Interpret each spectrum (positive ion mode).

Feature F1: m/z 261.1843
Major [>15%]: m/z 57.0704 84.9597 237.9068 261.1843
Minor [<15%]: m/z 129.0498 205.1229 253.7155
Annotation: Ion formula probably C17H25O2+. This scan alone may not settle the call. Eluted at 0.1 min.

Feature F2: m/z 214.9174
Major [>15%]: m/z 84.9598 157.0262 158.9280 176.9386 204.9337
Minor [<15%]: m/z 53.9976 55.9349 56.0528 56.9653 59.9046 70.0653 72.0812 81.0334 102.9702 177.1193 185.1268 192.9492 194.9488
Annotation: Reads as inorganic or metal-containing ion. Eluted at 0.1 min.

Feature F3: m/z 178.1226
Major [>15%]: m/z 58.0656 [C3H8N+] 119.0491 [C8H7O+] 178.1226 [C11H16NO+ precursor]
Minor [<15%]: m/z 55.9349 59.0733 88.9684 91.0542 [C7H7+] 120.0524 128.9506 135.9453 146.9613 153.9559 155.9747
Annotation: [M]+ of C11H16NO; a weak lead is trimethyl(phenacyl)azanium, C[N+](C)(C)CC(=O)c1ccccc1 or something close to it. Eluted at 0.1 min.
Candidates for C11H16NO [M]+, with the chance of each: trimethyl(phenacyl)azanium, C[N+](C)(C)CC(=O)c1ccccc1, p=0.44; none of these, p=0.56

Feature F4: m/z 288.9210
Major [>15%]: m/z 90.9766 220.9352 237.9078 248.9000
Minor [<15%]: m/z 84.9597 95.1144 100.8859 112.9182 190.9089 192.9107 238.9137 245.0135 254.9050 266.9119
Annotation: Reads as inorganic or metal-containing ion. Eluted at 0.1 min.

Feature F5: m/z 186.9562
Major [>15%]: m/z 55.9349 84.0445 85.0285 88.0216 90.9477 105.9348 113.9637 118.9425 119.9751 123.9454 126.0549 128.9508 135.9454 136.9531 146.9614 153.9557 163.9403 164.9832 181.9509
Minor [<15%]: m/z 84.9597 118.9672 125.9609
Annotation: Reads as inorganic or metal-containing ion. Eluted at 0.1 min.

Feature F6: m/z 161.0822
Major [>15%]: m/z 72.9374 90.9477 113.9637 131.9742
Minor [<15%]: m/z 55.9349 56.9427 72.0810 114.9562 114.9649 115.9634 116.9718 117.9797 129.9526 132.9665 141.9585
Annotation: Reads as inorganic or metal-containing ion. Eluted at 0.0 min.

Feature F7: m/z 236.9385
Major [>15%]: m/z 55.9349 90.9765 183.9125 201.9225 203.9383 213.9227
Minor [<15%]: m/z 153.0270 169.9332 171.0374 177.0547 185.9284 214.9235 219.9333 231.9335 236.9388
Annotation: Reads as inorganic or metal-containing ion. Eluted at 0.1 min.

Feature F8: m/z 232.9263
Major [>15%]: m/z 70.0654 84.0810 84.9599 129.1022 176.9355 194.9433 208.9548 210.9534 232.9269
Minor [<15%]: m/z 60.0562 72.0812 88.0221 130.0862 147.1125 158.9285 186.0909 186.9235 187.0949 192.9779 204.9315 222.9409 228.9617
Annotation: Reads as inorganic or metal-containing ion. This scan alone may not settle the call. Eluted at 0.2 min.

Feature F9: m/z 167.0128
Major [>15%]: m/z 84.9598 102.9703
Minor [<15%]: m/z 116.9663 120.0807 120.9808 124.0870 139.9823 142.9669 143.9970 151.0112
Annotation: Probably not a sample metabolite as such: calcium adduct ion, CaC5H7N2O2+. Eluted at 0.1 min.

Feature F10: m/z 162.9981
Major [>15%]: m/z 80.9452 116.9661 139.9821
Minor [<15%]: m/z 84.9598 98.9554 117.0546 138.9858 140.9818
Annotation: Reads as inorganic or metal-containing ion. Eluted at 0.1 min.

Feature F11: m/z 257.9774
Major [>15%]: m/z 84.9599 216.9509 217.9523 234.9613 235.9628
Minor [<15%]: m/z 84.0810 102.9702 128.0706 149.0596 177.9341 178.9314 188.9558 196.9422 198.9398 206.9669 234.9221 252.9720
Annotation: Reads as inorganic or metal-containing ion. Eluted at 0.2 min.

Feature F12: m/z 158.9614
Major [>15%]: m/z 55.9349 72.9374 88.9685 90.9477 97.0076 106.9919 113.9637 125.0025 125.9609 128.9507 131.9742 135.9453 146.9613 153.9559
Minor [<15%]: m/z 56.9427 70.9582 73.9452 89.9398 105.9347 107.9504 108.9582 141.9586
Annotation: Reads as inorganic or metal-containing ion. Eluted at 0.1 min.

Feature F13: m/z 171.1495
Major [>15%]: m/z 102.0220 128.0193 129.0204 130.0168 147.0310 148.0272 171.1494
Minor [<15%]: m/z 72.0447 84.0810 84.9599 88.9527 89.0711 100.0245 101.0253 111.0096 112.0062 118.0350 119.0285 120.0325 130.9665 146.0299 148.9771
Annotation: Ion formula probably C9H19N2O+. This scan alone may not settle the call. Some main peaks are unassigned, so the spectrum may be mixed. Eluted at 0.2 min.

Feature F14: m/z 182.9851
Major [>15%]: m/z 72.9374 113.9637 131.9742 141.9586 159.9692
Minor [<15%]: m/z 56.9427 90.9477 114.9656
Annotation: Reads as inorganic or metal-containing ion. Eluted at 0.1 min.

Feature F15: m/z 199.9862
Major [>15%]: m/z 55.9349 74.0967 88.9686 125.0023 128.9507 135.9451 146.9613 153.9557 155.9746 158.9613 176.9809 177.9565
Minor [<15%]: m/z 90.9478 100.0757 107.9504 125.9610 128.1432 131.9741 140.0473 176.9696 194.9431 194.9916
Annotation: Probably not a sample metabolite as such: iron adduct ion, FeC5H8N2O3+. This scan alone may not settle the call. Eluted at 0.1 min.

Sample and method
Species: Mus musculus
Acquired on: Q Exactive
Study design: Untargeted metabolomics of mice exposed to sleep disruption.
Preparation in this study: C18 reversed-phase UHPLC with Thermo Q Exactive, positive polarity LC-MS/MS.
This injection: strain: C57BL/6N; method: C18 reversed-phase UHPLC, positive mode, Q Exactive; treatment: sleep disruption (group not specified)
Dataset: ONR MouseStudy
Tags: Sleep disruption
